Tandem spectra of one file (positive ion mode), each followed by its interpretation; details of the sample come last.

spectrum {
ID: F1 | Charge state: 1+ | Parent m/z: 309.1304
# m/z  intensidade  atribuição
55.0550  0.085  C4H7+
57.0706  0.037  C4H9+
67.0546  0.157  C5H7+
69.0704  0.059  C5H9+
70.0655  0.026  C4H8N+
81.0703  0.172  C6H9+
82.0737  0.039
93.0702  0.046  C7H9+
95.0857  0.104  C7H11+
100.8996  0.023
109.1012  0.051  C8H13+
119.0854  0.028  C9H11+ loss of C2H10N2O8
307.2618  0.031
309.1299  1.000  C11H21N2O8+ precursor
}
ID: Ion formula probably C11H21N2O8+. The call may need more than this one scan. Estimated probability 0.67. Elutes at 4.3 min.
Chance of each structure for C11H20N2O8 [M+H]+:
NC(=O)CCC(NCC(=O)C(O)C(O)C(O)CO)C(=O)O 30%
none of these 70%

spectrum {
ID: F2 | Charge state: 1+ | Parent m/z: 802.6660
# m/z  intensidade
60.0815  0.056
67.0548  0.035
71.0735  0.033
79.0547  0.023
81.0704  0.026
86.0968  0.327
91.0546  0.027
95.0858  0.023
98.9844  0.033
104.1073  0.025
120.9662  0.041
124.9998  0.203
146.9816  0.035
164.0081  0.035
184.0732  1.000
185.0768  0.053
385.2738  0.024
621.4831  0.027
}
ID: Low-mass fragments fit 86.0968 C5H12N+, 60.0815 C3H10N+. Elutes at 4.5 min.

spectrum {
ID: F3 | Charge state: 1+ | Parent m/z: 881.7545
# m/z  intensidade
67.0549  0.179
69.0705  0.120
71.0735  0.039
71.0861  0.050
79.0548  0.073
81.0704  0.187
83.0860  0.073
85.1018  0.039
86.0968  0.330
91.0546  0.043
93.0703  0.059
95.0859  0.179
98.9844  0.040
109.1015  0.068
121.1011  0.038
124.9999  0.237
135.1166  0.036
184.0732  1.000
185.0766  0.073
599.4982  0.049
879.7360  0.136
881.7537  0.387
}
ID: Low-mass fragments fit 109.1015 C8H13+, 95.0859 C7H11+, 93.0703 C7H9+, 86.0968 C5H12N+, 83.0860 C6H11+, 81.0704 C6H9+, 79.0548 C6H7+, 71.0861 C5H11+, 69.0705 C5H9+, 67.0549 C5H7+. Elutes at 4.9 min.

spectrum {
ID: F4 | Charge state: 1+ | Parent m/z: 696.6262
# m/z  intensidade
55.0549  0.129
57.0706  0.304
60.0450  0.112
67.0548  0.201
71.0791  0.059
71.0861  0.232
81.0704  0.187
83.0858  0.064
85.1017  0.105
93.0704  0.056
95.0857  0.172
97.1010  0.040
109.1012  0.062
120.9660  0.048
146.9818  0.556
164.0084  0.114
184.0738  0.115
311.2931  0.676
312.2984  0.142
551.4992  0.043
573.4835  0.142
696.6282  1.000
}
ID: Ion formula C44H83NNaO3+; adduct and structure open. This ion alone may not settle the call. Elutes at 5.2 min.

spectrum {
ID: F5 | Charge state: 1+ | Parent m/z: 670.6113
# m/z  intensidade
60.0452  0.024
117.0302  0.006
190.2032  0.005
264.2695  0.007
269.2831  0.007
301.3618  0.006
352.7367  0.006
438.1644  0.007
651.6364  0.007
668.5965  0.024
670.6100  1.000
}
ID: Ion formula C42H81NNaO3+; adduct and structure open. This ion alone may not settle the call. Elutes at 5.2 min.

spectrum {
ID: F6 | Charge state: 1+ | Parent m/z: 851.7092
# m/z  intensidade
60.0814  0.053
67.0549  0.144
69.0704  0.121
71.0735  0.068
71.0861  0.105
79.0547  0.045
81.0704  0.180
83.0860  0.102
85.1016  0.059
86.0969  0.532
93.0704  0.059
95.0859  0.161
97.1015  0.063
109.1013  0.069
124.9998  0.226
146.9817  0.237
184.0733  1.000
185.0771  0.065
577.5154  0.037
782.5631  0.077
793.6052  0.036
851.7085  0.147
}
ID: Low-mass fragments fit 109.1013 C8H13+, 97.1015 C7H13+, 95.0859 C7H11+, 93.0704 C7H9+, 86.0969 C5H12N+, 85.1016 C6H13+, 83.0860 C6H11+, 81.0704 C6H9+, 71.0861 C5H11+, 69.0704 C5H9+, 67.0549 C5H7+, 60.0814 C3H10N+. Elutes at 5.3 min.

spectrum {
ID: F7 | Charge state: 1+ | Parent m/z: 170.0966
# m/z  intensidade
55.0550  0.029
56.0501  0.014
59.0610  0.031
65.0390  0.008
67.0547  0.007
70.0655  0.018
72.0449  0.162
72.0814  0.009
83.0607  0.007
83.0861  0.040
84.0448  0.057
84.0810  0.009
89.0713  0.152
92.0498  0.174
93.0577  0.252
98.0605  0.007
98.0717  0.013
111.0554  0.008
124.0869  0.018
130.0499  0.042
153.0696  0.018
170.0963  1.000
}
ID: Ion formula C12H12N+; adduct and structure open. Elutes at 5.5 min.

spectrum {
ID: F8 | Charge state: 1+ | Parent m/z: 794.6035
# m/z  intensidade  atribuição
57.0342  0.061  C3H5O+
57.0706  0.305  C4H9+
60.0815  0.062  C3H10N+
67.0548  0.108  C5H7+
69.0705  0.246  C5H9+
71.0735  0.171
71.0861  0.169  C5H11+
79.0547  0.058  C6H7+
81.0704  0.128  C6H9+
83.0860  0.144  C6H11+
85.1016  0.096  C6H13+
86.0969  0.964  C5H12N+
95.0859  0.111  C7H11+
97.1016  0.104  C7H13+
124.9375  0.086
124.9999  0.212  C2H6O4P+
146.9817  0.513
167.9796  0.064
184.0733  1.000  C5H15NO4P+
735.5286  0.166
736.5373  0.076
794.6031  0.087  C46H85NO7P+ precursor
}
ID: Likely the lipid PC O-38:5 (C46H84NO7P, [M+H]+). A better scan would help confirm this. Estimated probability 0.76. Elutes at 5.6 min.

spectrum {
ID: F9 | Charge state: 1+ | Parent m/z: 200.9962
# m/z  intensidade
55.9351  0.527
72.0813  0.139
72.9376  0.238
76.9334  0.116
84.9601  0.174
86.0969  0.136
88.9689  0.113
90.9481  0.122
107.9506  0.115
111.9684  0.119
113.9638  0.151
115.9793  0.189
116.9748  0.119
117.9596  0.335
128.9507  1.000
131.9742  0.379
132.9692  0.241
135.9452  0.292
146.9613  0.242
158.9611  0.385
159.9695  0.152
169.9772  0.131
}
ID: Reads as inorganic or metal-containing ion. Estimated probability 0.80. Elutes at 5.9 min.

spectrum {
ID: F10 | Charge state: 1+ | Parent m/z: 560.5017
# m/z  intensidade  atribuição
55.0549  0.075  C4H7+
56.0503  0.036  C3H6N+
57.0706  0.032  C4H9+
64.9781  0.074
67.0548  0.088  C5H7+
69.0704  0.037  C5H9+
70.0657  0.651  C4H8N+
71.0860  0.026
72.0812  0.254  C4H10N+
79.0550  0.025
81.0706  0.037  C6H9+
84.0449  0.121  C4H6NO+
84.0812  0.389  C5H10N+
86.0969  0.343  C5H12N+
90.9772  0.032
91.0546  0.029  C7H7+
95.0860  0.099  C7H11+
102.0551  0.039  C4H8NO2+
110.0716  0.228
120.0810  0.038  C8H10N+
129.1024  0.230
560.5009  1.000  C34H67NNaO3+ precursor
}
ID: Likely the lipid Cer 34:1;O2 (C34H67NO3, [M+Na]+). This ion alone may not settle the call. Estimated probability 0.77. Elutes at 5.9 min.

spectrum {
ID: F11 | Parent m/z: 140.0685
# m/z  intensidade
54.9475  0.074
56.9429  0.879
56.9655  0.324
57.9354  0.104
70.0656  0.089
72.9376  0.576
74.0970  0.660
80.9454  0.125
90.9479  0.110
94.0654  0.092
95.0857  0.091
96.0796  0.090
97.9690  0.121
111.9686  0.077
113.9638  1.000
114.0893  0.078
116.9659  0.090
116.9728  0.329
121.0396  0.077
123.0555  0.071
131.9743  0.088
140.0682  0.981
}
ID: Reads as inorganic or metal-containing ion. A better scan would help confirm this. Estimated probability 0.78. Elutes at 6.5 min.

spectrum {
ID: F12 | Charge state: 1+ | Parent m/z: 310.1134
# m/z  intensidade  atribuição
55.0550  0.419  C4H7+
57.0705  0.571  C4H9+
67.0548  0.653  C5H7+
69.0704  0.546  C5H9+
71.0861  0.366  C5H11+
79.0545  0.391  C6H7+
81.0703  1.000  C6H9+
83.0858  0.355  C6H11+
84.9600  0.287
93.0702  0.303  C7H9+
95.0859  0.773  C7H11+
107.0859  0.255  C8H11+
109.1016  0.413  C8H13+
121.0284  0.726  C7H5O2+ loss of C4H15NO7
121.1010  0.301  C9H13+ loss of C2H7NO9
123.1167  0.239  C9H15+ loss of C2H5NO9
156.0766  0.228
167.0339  0.273  C8H7O4+ loss of C3H13NO5
274.0914  0.720  C11H16NO7+ loss of 2 H2O
292.1026  0.215  C11H18NO8+ loss of H2O
308.2604  0.242
308.2945  0.258
}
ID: [M+H]+ of C11H19NO9; a weak lead is CC(=O)NC(C(O)C(O)CO)C1OC(O)(C(=O)O)CC1O or something close to it. Likely class: Organooxygen compounds. Estimated probability 0.50. Elutes at 6.6 min.
Chance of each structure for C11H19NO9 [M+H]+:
N-acetylneuraminate, CC(=O)NC1C(O)CC(O)(C(=O)O)OC1C(O)C(O)CO 30%
Aceneuramic acid, CC(=O)NC(C(O)CC(=O)C(=O)O)C(O)C(O)C(O)CO 11%
CC(=O)NC(C(O)C(O)CO)C1OC(O)(C(=O)O)CC1O 9%
CC(=O)NC1C(C(=O)O)OC(C(O)C(O)CO)C(O)C1O 4%
CC(=O)NC1C(O)CC(O)(C(=O)O)OC(C(O)CO)C1O 3%
none of these 43%

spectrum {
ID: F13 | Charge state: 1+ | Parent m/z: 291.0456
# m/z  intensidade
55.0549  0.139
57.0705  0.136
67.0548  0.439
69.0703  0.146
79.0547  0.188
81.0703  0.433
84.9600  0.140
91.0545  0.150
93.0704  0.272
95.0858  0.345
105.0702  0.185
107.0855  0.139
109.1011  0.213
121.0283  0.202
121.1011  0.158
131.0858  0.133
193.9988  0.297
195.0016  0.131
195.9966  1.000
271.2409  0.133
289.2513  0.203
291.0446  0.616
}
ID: Low-mass fragments fit 107.0855 C8H11+, 105.0702 C8H9+, 93.0704 C7H9+, 91.0545 C7H7+, 81.0703 C6H9+, 79.0547 C6H7+, 69.0703 C5H9+, 67.0548 C5H7+, 57.0705 C4H9+, 55.0549 C4H7+. Elutes at 7.0 min.

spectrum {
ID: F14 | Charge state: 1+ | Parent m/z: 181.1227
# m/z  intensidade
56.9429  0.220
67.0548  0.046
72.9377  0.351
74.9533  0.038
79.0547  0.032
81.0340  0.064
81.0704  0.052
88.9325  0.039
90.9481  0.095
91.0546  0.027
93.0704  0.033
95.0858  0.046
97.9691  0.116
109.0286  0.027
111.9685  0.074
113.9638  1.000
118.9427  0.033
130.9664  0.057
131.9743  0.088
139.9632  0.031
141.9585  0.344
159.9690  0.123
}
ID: Ion formula probably C11H17O2+. The call may need more than this one scan. Some main peaks are unassigned, so the spectrum may be mixed. Elutes at 7.2 min.

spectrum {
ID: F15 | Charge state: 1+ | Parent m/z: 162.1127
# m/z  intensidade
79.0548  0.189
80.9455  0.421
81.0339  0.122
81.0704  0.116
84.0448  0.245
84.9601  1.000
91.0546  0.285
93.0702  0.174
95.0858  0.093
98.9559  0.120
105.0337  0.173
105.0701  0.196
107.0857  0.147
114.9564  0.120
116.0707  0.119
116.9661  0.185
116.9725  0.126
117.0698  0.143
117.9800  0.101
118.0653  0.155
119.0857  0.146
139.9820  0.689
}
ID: Ion formula probably C7H16NO3+. The call may need more than this one scan. Some main peaks are unassigned, so the spectrum may be mixed. Elutes at 7.2 min.

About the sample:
Species: Mus musculus
Acquired on: Q Exactive Plus
Preparation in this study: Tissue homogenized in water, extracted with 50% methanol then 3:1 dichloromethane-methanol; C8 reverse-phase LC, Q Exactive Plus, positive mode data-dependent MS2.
Treatment: benznidazole
Time: 10 days of treatment
Material: large intestine tissue
Health: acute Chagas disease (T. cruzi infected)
Intestine segment position: C
Title: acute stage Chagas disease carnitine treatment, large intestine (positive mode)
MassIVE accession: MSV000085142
